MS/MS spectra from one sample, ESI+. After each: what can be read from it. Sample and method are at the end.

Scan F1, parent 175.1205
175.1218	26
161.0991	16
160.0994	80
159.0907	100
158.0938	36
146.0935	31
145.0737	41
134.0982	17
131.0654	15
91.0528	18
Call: Ion formula probably C11H15N2+. This scan alone may not settle the call. RT 629 s.

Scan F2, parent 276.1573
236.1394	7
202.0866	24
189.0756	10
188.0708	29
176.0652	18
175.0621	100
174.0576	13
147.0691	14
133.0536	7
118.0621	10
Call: C16H22NO3+; most likely C16H21NO3 as [M+H]+. No structure assigned. Confidence 0.75. RT 629 s.
Structure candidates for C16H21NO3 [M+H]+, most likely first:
3-hydroxy-2-(7-hydroxyheptyl)-1H-quinolin-4-one, OCCCCCCCc1nc2ccccc2c(O)c1O (in silico), p=0.08
CCCC(O)CCCc1nc2ccccc2c(O)c1O (in silico), p=0.03
not listed, p=0.89
Annotated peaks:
202.0866 C12H12NO2+ loss of C4H10O

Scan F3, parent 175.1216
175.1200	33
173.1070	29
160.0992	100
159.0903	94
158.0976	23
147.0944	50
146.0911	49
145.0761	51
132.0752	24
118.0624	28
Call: C11H15N2+; most likely C11H14N2 as [M+H]+. No structure assigned. Much of the strong signal is not assigned to this ion. RT 631 s.

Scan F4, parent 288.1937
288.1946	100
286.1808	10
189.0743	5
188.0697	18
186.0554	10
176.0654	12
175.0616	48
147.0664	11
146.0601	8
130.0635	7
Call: The ion is C18H26NO2+. RT 632 s.

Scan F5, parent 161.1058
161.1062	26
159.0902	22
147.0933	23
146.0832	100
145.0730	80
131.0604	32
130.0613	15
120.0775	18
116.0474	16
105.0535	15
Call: The ion is C10H13N2+. This scan alone may not settle the call. RT 633 s.

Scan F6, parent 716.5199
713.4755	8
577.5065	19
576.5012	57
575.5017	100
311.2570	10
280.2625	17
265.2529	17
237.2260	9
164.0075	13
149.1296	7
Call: C39H75NO8P+; most likely C39H74NO8P as [M+H]+. No structure assigned. Confidence 0.93. RT 635 s.
Annotated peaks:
575.5017 C37H67O4+
311.2570 C19H35O3+
280.2625 C18H34NO+
265.2529 C18H33O+

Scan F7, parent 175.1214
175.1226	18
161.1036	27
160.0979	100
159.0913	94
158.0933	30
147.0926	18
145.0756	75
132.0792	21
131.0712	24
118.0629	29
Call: Ion formula probably C11H15N2+. This scan alone may not settle the call. Much of the strong signal is not assigned to this ion. RT 635 s.

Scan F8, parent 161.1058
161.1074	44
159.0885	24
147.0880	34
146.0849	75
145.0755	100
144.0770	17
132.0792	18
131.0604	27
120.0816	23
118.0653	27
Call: C10H13N2+; most likely C10H12N2 as [M+H]+. No structure assigned. RT 636 s.

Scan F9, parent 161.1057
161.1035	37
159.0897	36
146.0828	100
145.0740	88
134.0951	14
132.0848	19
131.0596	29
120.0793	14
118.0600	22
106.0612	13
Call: C10H13N2+; most likely C10H12N2 as [M+H]+. No structure assigned. Much of the strong signal is not assigned to this ion. RT 640 s.

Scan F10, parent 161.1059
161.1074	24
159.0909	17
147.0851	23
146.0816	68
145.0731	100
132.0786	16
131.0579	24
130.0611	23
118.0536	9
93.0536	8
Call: Ion formula probably C10H13N2+. This scan alone may not settle the call. Much of the strong signal is not assigned to this ion. RT 645 s.

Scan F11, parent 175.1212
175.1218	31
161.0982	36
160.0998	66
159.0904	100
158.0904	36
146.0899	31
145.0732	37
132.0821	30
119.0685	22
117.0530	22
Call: Ion formula probably C11H15N2+. This scan alone may not settle the call. Much of the strong signal is not assigned to this ion. RT 645 s.

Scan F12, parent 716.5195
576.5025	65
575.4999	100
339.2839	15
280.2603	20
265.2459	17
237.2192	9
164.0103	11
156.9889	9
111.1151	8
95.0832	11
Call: The ion is C39H75NO8P+. RT 646 s.

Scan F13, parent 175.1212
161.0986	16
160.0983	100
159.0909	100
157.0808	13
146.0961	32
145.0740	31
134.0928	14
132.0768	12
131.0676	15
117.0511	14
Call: Ion formula probably C11H15N2+. This scan alone may not settle the call. RT 649 s.

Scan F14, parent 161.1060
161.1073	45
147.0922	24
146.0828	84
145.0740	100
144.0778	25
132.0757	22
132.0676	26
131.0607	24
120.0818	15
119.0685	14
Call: The ion is C10H13N2+. This scan alone may not settle the call. RT 653 s.

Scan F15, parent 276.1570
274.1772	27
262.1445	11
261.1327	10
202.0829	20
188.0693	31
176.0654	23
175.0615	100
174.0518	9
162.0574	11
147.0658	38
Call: Ion formula probably C16H22NO3+. RT 656 s.

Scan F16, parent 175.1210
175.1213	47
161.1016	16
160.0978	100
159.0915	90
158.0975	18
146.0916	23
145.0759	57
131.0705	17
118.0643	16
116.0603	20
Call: The ion is C11H15N2+. This scan alone may not settle the call. RT 660 s.

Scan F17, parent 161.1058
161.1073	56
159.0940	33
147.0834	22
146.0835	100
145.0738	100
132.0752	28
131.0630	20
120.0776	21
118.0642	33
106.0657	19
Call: The ion is C10H13N2+. This scan alone may not settle the call. Much of the strong signal is not assigned to this ion. RT 664 s.

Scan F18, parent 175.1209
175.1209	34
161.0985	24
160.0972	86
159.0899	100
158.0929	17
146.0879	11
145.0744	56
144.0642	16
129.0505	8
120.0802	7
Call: Ion formula probably C11H15N2+. This scan alone may not settle the call. Much of the strong signal is not assigned to this ion. RT 669 s.

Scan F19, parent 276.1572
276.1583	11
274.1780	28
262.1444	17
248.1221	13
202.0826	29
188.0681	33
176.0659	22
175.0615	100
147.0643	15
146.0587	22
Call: Ion formula probably C16H22NO3+. RT 669 s.

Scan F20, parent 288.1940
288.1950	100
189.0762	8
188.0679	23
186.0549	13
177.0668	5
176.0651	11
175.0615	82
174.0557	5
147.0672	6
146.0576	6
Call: The ion is C18H26NO2+. RT 670 s.

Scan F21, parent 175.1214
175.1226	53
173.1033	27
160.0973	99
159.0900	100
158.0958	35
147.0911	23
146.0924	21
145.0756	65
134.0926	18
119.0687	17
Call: C11H15N2+; most likely C11H14N2 as [M+H]+. No structure assigned. Much of the strong signal is not assigned to this ion. RT 670 s.

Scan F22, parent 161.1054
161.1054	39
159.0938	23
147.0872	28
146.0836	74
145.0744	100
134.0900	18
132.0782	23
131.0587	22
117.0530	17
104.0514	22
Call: The ion is C10H13N2+. This scan alone may not settle the call. Much of the strong signal is not assigned to this ion. RT 673 s.

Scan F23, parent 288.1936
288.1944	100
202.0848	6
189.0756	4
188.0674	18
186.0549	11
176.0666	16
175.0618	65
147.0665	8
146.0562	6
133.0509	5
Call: The ion is C18H26NO2+. This scan alone may not settle the call. RT 674 s.

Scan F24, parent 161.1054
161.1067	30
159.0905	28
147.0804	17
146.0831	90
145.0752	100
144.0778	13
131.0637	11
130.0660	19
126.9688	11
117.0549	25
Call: C10H13N2+; most likely C10H12N2 as [M+H]+. No structure assigned. This scan alone may not settle the call. Confidence 0.83. RT 674 s.
Annotated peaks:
161.1067 C10H13N2+ (precursor)
146.0831 C9H10N2+•
145.0752 C9H9N2+ loss of CH4
130.0660 C9H8N+ loss of CH5N

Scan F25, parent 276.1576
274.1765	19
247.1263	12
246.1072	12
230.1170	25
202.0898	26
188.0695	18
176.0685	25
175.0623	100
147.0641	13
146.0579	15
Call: Ion formula probably C16H22NO3+. RT 674 s.

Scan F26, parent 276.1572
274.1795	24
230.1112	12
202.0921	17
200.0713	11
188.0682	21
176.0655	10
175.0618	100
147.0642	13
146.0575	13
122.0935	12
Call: Ion formula probably C16H22NO3+. Much of the strong signal is not assigned to this ion. RT 676 s.

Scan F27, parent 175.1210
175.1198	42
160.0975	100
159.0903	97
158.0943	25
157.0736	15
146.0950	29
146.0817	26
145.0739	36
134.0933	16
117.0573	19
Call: Ion formula probably C11H15N2+. This scan alone may not settle the call. RT 677 s.

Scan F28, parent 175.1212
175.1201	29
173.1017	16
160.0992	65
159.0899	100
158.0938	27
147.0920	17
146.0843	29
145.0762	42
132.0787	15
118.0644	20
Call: Ion formula probably C11H15N2+. This scan alone may not settle the call. RT 678 s.

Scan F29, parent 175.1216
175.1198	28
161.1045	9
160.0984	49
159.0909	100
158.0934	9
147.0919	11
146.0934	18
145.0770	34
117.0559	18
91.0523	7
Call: C11H15N2+; most likely C11H14N2 as [M+H]+. No structure assigned. Confidence 0.79. RT 680 s.
Annotated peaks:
159.0909 C10H11N2+ loss of CH4
147.0919 C9H11N2+ loss of C2H4
145.0770 C9H9N2+ loss of C2H6

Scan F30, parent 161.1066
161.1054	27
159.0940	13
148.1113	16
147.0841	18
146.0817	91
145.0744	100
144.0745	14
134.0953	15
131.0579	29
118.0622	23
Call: C10H13N2+; most likely C10H12N2 as [M+H]+. No structure assigned. Much of the strong signal is not assigned to this ion. RT 681 s.

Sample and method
Species named by the depositors: Bacteria
Instrument: maXis
Study design: Bacterial isolates from cystic fibrosis sputum were grown on artificial sputum medium or ISP2 medium and profiled by LC-MS/MS. The design allows comparing the same kind of isolates across the two media.
Health: cystic fibrosis
Method: maXis LC-MS/MS
Material: bacterial culture
Medium: ISP2
Project: CF sputum bacterial isolates
Keywords: Cystic Fibrosis isolates
Repository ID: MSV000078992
